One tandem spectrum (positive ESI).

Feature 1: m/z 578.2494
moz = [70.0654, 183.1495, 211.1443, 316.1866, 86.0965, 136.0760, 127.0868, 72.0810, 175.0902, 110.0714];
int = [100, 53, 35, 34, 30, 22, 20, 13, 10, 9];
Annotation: Tentative composition C23H40N5O10S+. Confidence 0.69. Observed at 2.4 min.
Assigned peaks: 70.0654 C4H8N+; 72.0810 C4H10N+; 86.0965 C5H12N+; 110.0714 C5H8N3+; 127.0868 C6H11N2O+; 136.0760 C8H10NO+; 175.0902 C7H15N2OS+; 183.1495 C10H19N2O+; 211.1443 C11H19N2O2+; 316.1866 C14H26N3O5+

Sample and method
Organism: Lactobacillus gasseri
Mass spectrometer: Q Exactive
Study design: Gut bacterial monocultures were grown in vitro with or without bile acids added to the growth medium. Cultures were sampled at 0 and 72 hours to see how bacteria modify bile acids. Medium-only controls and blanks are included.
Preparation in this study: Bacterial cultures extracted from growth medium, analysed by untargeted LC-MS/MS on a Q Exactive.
Run details: material: bacterial culture; strain: G000014425 | Lactobacillus gasseri MV-22; time: 72 h; treatment: bile acids added
Study: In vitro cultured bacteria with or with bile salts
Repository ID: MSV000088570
